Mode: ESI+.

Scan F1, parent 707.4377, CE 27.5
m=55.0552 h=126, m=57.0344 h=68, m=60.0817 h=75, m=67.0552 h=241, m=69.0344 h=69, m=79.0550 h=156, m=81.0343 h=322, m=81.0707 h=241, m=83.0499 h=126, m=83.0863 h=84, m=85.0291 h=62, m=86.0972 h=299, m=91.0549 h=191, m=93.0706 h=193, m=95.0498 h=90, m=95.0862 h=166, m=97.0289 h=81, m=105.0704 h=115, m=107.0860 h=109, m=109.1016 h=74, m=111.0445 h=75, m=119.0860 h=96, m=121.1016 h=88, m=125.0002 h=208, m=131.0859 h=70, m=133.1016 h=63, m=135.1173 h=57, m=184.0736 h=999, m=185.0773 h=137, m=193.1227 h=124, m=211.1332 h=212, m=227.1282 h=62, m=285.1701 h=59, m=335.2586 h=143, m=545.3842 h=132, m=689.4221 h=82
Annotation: Mass differences fit C6H10O5 to 545.3842. By mass alone: 135.1173 C10H15+, 133.1016 C10H13+, 131.0859 C10H11+, 121.1016 C9H13+, 119.0860 C9H11+, 111.0445 C6H7O2+, 109.1016 C8H13+, 107.0860 C8H11+, 105.0704 C8H9+, 97.0289 C5H5O2+, 95.0862 C7H11+, 95.0498 C6H7O+, 93.0706 C7H9+, 91.0549 C7H7+.

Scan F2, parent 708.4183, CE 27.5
m=55.0187 h=47 (C3H3O+), m=55.0552 h=129 (C4H7+), m=57.0345 h=101 (C3H5O+), m=67.0551 h=427 (C5H7+), m=69.0706 h=148 (C5H9+), m=79.0550 h=330 (C6H7+), m=81.0343 h=537 (C5H5O+), m=81.0706 h=478 (C6H9+), m=83.0499 h=80 (C5H7O+), m=83.0862 h=187 (C6H11+), m=85.0291 h=47 (C4H5O2+), m=91.0548 h=235 (C7H7+), m=93.0706 h=318 (C7H9+), m=95.0498 h=212 (C6H7O+), m=95.0862 h=139 (C7H11+), m=97.0653 h=85 (C6H9O+), m=105.0703 h=148 (C8H9+), m=107.0497 h=56 (C7H7O+), m=107.0860 h=162 (C8H11+), m=109.1012 h=58 (C8H13+), m=111.0809 h=70 (C7H11O+), m=119.0858 h=105 (C9H11+), m=121.1016 h=123 (C9H13+), m=129.0700 h=55 (C10H9+), m=131.0857 h=100 (C10H11+), m=133.1015 h=87 (C10H13+), m=147.0440 h=51 (C9H7O2+), m=147.1167 h=57 (C11H15+), m=149.1327 h=176 (C11H17+), m=157.1011 h=108 (C12H13+), m=159.1168 h=57 (C12H15+), m=175.1116 h=60 (C12H15O+), m=193.1227 h=134 (C12H17O2+), m=267.1596 h=515 (C15H23O4+), m=269.1747 h=592 (C15H25O4+), m=461.2902 h=999
Annotation: Best ion formula, uncertain: C34H62NO14+.

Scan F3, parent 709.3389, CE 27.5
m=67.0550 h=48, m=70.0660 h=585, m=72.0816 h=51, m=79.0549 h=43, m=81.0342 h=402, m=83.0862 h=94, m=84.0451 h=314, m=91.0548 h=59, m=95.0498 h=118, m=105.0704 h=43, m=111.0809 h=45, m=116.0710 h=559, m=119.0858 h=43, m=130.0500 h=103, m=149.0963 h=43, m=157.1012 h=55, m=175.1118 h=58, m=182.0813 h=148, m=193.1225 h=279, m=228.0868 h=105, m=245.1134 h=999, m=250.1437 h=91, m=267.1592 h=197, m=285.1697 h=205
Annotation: By mass alone: 157.1012 C12H13+, 130.0500 C5H8NO3+, 116.0710 C5H10NO2+, 95.0498 C6H7O+, 91.0548 C7H7+, 84.0451 C4H6NO+, 83.0862 C6H11+.

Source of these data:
Species named by the depositors: Juncus setchuensis
Instrument: Q Exactive
Project: Reference metabolome of Juncus setchuensis, several tissues, redundant spectra removed
